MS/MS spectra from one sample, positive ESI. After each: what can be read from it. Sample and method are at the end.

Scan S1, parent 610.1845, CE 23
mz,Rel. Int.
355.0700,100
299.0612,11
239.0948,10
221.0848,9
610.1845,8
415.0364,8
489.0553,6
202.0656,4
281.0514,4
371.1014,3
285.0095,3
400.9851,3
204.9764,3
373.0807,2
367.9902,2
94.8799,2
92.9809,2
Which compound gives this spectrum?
Reads as siloxane background ion. Confidence 0.95. Retention time: 29.9 min.

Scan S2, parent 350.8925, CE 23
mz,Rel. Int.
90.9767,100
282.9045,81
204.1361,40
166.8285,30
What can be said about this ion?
Reads as inorganic or metal-containing ion. Confidence 0.65. Retention time: 29.9 min.

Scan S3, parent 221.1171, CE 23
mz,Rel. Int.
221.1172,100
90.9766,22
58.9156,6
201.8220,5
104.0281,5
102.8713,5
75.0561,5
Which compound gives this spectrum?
Ion formula probably C13H17O3+. Possibly formed in the source. The spectrum may be mixed. Retention time: 30.0 min.

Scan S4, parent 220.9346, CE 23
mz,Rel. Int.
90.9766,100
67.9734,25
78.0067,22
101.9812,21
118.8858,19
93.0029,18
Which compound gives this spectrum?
Reads as inorganic or metal-containing ion. Confidence 0.65. The spectrum may be mixed. Retention time: 30.0 min.

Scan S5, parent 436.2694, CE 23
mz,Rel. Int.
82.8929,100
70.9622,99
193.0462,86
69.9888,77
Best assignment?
Ion formula probably C24H38NO6+. A better scan would help confirm this. Some main peaks are unassigned, so the spectrum may be mixed. Retention time: 30.0 min.

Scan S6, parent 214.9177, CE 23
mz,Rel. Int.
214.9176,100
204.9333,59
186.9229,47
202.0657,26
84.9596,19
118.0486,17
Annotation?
Reads as inorganic or metal-containing ion. Confidence 0.65. Retention time: 30.0 min.

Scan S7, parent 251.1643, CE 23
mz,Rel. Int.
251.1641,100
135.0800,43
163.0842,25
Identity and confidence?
Ion formula probably C15H23O3+. A better scan would help confirm this. Confidence 0.88. The spectrum may be mixed. Retention time: 30.0 min.
Peak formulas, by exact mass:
251.1641 = C15H23O3+ (precursor)
135.0800 = C9H11O+

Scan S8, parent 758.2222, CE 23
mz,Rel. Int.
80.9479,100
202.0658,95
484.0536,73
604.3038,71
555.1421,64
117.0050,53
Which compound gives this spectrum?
Reads as siloxane background ion. A better scan would help confirm this. Confidence 0.93. Retention time: 30.0 min.

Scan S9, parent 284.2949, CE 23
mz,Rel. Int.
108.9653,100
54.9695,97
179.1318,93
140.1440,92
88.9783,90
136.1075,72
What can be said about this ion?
Ion formula probably C18H38NO+. Some main peaks are unassigned, so the spectrum may be mixed. Retention time: 30.0 min.

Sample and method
Organism: Homo sapiens
Instrument: Thermo Orbitrap Exploris 240
Preparation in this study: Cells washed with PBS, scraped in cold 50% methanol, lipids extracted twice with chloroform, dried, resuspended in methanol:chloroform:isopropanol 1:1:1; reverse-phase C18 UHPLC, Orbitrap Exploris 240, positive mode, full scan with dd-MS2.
Treatment: HCMV infection (TB40/E-GFP)
Strain: HFF-hTERT fibroblasts
Material: cultured fibroblast cells
Time: 24 hours post infection
Data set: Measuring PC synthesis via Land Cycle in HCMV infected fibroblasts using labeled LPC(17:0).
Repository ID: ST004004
